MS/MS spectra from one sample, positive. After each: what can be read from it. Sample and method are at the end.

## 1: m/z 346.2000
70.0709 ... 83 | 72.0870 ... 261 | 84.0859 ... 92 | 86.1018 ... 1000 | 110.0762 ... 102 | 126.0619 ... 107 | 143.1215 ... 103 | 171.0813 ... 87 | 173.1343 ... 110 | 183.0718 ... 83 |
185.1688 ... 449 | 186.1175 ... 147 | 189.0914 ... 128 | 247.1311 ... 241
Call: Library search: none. Formula: undetermined. Losses from the precursor: C8H13NO5 to 143.1215. Retention time: 102 s.

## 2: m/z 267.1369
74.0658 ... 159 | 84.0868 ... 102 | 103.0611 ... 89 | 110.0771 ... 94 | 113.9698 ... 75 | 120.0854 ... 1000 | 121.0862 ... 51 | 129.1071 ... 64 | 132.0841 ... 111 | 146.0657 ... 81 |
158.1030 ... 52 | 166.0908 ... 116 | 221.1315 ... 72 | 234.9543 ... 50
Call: Tentative composition C13H19N2O4+. This scan alone may not settle the call. Some main peaks are unassigned, so the spectrum may be mixed. Retention time: 105 s.

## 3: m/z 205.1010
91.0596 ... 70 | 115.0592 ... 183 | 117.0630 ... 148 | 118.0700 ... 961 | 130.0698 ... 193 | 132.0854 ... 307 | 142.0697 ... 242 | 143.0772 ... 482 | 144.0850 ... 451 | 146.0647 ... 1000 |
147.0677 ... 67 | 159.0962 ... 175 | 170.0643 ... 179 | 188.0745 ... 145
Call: Ion C11H13N2O2+, likely [M+H]+ of C11H12N2O2; structure open. Some main peaks are unassigned, so the spectrum may be mixed. Retention time: 105 s.

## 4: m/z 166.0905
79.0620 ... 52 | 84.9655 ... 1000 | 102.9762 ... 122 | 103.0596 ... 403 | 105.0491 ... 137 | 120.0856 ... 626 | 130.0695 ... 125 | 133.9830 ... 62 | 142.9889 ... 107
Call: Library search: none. Formula: undetermined. Losses from the precursor: 2 H2O to 130.0695, CH2O2 to 120.0856. Retention time: 106 s.

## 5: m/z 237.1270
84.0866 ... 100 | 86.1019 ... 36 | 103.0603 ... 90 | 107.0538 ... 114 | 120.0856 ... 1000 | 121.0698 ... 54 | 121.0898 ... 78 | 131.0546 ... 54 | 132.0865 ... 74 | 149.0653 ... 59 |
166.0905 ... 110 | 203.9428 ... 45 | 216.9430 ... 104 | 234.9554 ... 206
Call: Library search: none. Formula candidates: C9H21N2O3S+ (score 0.10, explains 46%). Retention time: 108 s.

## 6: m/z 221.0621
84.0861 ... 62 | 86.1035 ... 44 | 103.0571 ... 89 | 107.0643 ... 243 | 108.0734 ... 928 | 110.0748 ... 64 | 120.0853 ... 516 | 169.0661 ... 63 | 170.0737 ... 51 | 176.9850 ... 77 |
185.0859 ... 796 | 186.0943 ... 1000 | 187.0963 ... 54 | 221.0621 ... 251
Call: Tentative composition C9H15Cl2N2+. This scan alone may not settle the call. Retention time: 114 s.
Fragment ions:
  107.0643 C5H12Cl+ (loss of C4H3ClN2)
  170.0737 C9H13ClN+ (loss of H2ClN)
  185.0859 C9H14ClN2+ (loss of HCl)
  221.0621 C9H15Cl2N2+ precursor

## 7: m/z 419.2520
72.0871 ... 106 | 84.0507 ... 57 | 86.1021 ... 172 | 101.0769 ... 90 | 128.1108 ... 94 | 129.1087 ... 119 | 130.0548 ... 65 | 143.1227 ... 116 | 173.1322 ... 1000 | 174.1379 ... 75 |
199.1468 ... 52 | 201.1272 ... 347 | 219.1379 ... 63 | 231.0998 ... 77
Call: Ion C18H35N4O7+, likely [M+H]+ of C18H34N4O7; structure open. This scan alone may not settle the call. Retention time: 115 s.
Fragment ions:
  173.1322 C13H17+
  199.1468 C10H19N2O2+
  231.0998 C9H15N2O5+ (loss of C9H20N2O2)

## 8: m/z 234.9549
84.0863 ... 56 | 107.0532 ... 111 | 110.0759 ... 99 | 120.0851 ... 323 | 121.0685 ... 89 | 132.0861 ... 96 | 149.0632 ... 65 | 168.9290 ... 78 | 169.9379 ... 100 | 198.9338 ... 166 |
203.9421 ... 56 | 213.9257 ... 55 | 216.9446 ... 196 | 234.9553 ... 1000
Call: Likely inorganic or metal-containing ion. This scan alone may not settle the call. Retention time: 119 s.

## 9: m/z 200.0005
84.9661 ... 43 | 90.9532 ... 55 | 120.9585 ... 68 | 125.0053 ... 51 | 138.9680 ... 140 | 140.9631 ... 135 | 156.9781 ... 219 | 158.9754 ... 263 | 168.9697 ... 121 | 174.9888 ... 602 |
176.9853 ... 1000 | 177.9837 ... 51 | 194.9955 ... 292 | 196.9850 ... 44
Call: Likely inorganic or metal-containing ion. Retention time: 119 s.

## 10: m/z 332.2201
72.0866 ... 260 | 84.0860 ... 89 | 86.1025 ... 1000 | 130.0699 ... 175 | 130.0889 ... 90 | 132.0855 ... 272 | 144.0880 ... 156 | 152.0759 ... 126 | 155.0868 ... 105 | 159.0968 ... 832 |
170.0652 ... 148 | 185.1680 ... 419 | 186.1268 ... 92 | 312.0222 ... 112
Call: Composition C15H30N3O5+; not identified further. This scan alone may not settle the call. Some main peaks are unassigned, so the spectrum may be mixed. Retention time: 127 s.

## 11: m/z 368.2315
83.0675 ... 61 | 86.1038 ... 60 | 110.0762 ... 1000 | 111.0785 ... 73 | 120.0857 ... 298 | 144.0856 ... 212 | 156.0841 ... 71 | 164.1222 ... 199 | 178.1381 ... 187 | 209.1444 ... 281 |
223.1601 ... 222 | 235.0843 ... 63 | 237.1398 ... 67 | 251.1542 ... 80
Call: Ion C17H30N5O4+, likely [M+H]+ of C17H29N5O4; structure open. Some main peaks are unassigned, so the spectrum may be mixed. Retention time: 128 s.

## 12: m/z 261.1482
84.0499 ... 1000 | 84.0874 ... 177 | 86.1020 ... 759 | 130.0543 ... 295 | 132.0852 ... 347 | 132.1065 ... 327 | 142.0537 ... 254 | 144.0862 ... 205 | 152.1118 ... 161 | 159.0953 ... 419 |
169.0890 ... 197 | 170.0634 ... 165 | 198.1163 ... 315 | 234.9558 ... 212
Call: Tentative composition C11H21N2O5+. This spectrum alone may not be enough to confirm it. Some main peaks are unassigned, so the spectrum may be mixed. Retention time: 133 s.

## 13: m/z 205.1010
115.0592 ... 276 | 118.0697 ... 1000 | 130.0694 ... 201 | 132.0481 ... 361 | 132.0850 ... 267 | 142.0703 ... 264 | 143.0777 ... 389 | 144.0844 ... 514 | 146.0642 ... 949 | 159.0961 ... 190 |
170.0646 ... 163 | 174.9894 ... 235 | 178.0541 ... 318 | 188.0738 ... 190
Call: Ion C11H13N2O2+, likely [M+H]+ of C11H12N2O2; structure open. Some main peaks are unassigned, so the spectrum may be mixed. Retention time: 137 s.

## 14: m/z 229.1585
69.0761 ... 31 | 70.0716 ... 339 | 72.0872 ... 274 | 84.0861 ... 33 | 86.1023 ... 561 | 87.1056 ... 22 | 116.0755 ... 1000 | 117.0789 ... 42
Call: Tentative composition C16H21O+. May be an in-source fragment. Some main peaks are unassigned, so the spectrum may be mixed. Retention time: 143 s.

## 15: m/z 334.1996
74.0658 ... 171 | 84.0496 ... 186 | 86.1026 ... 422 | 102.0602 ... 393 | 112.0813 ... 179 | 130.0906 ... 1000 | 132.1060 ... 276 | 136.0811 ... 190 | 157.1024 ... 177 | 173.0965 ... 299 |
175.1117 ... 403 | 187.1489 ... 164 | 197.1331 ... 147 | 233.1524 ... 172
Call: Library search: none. Formula: undetermined. Retention time: 143 s.

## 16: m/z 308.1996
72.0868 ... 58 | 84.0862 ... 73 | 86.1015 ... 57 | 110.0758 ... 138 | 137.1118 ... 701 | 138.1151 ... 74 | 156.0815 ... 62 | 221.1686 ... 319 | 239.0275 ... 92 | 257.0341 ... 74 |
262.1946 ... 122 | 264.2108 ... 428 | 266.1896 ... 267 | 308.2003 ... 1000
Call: Tentative composition C16H26N3O3+. This scan alone may not settle the call. Retention time: 144 s.

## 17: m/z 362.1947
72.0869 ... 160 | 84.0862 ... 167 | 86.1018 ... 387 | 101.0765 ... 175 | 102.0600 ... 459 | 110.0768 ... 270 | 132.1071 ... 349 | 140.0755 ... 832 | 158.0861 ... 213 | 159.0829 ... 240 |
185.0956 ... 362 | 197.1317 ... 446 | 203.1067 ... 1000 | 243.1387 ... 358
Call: Ion C15H28N3O7+, likely [M+H]+ of C15H27N3O7; structure open. Retention time: 146 s.

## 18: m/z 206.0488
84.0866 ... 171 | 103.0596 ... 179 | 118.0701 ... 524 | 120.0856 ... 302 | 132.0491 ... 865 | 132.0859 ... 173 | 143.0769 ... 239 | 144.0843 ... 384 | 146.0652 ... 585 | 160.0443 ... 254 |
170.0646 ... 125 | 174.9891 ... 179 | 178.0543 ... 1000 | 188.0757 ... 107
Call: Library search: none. Formula candidates: C7H12NO4S+ (score 0.88, explains 54%). If right, neutral C7H11NO4S, [M+H]+. If C7H12NO4S+: main product ions: 178.0543 C6H12NO3S+, 160.0443 C6H10NO2S+, 132.0491 C5H10NOS+, 118.0701 C5H12NS+, 103.0596 C5H11S+. Losses from the precursor: CO to 178.0543, CH2O2 to 160.0443, C2H2O3 to 132.0491. Retention time: 147 s.

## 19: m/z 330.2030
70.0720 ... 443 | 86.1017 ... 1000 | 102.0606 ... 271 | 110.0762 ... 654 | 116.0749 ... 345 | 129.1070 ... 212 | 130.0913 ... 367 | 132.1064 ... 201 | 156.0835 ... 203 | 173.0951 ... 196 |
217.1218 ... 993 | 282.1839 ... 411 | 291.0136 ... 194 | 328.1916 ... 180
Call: Ion C15H28N3O5+, likely [M+H]+ of C15H27N3O5; structure open. Some main peaks are unassigned, so the spectrum may be mixed. Retention time: 148 s.

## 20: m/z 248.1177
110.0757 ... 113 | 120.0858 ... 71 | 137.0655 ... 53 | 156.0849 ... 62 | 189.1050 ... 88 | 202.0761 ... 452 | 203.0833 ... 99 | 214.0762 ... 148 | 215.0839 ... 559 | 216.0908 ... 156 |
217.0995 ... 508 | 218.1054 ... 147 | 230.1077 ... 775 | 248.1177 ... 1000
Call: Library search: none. Formula: undetermined. Losses from the precursor: H2O to 230.1077, CH4O to 216.0908, C2H6O to 202.0761. Retention time: 151 s.

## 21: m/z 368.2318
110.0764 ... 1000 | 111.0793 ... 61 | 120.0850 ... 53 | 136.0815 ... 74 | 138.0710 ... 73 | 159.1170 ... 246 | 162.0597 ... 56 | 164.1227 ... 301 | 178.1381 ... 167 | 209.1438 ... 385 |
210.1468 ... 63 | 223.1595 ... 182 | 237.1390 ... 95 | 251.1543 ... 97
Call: Composition C17H30N5O4+; not identified further. Some main peaks are unassigned, so the spectrum may be mixed. Retention time: 152 s.

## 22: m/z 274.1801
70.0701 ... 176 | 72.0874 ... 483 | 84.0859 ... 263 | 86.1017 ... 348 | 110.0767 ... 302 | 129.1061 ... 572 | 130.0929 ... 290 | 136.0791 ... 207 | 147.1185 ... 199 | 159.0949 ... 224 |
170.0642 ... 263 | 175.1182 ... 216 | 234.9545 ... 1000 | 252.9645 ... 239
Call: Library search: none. Formula: undetermined. Retention time: 152 s.

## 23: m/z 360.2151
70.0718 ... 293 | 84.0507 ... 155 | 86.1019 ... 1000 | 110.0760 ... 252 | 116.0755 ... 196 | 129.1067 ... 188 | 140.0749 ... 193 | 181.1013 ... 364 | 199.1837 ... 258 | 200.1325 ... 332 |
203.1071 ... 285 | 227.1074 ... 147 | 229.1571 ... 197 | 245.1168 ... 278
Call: Tentative composition C16H30N3O6+. This scan alone may not settle the call. Some main peaks are unassigned, so the spectrum may be mixed. Retention time: 153 s.

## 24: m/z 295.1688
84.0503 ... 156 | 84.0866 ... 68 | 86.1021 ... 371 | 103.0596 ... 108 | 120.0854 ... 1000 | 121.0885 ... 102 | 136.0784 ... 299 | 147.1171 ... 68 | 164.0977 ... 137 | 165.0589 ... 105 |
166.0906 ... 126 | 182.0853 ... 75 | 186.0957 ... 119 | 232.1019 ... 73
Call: Composition C15H23N2O4+; not identified further. This scan alone may not settle the call. Some main peaks are unassigned, so the spectrum may be mixed. Retention time: 154 s.

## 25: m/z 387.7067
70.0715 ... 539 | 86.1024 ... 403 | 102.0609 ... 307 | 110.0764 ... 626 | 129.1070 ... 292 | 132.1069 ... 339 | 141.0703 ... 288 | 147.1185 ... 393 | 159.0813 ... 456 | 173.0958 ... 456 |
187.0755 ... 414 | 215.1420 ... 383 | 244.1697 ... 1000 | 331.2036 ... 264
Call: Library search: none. Formula: undetermined. Retention time: 155 s.

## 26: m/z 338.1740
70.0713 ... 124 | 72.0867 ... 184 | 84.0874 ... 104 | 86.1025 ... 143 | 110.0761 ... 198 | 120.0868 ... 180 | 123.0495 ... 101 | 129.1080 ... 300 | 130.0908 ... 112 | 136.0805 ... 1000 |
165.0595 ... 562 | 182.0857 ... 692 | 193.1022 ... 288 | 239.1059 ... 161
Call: Tentative composition C16H24N3O5+. Some main peaks are unassigned, so the spectrum may be mixed. Retention time: 155 s.

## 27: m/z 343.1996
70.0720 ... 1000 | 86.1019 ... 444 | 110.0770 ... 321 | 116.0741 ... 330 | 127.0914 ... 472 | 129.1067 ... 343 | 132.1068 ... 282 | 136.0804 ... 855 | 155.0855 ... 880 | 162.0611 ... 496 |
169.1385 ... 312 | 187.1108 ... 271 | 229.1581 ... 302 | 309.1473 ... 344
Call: Tentative composition C15H27N4O5+. This scan alone may not settle the call. Some main peaks are unassigned, so the spectrum may be mixed. Retention time: 156 s.

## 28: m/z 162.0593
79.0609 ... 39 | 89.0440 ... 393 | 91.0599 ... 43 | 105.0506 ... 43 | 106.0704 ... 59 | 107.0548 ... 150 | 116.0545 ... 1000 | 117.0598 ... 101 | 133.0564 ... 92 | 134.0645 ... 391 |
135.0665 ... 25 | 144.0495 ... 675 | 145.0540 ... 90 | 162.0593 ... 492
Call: Tentative composition C6H12NO2S+. This scan alone may not settle the call. Retention time: 158 s.
Fragment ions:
  89.0440 C4H9S+ (loss of C2H3NO2)
  106.0704 C4H12NS+ (loss of C2O2)
  116.0545 C5H10NS+ (loss of CH2O2)
  134.0645 C5H12NOS+ (loss of CO)
  144.0495 C6H10NOS+ (loss of H2O)
  162.0593 C6H12NO2S+ precursor

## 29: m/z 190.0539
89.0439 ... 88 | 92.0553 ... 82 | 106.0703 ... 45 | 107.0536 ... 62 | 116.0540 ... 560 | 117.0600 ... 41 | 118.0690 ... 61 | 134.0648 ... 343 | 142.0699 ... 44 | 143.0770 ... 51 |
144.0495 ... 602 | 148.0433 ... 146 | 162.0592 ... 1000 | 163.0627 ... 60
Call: Likely metal adduct ion. Retention time: 158 s.

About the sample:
Species: Mus musculus
Mass spectrometer: impact
Study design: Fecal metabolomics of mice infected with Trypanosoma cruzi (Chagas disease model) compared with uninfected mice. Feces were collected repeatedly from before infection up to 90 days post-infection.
This injection: time: day 17 post-infection; method: LC-MS C18 positive ESI, maXis Impact; material: feces; extract: 50% methanol; treatment: uninfected control; infection phase: post; latitude and longitude as deposited: 32.84 N, 117.26 W; health: healthy
Accession: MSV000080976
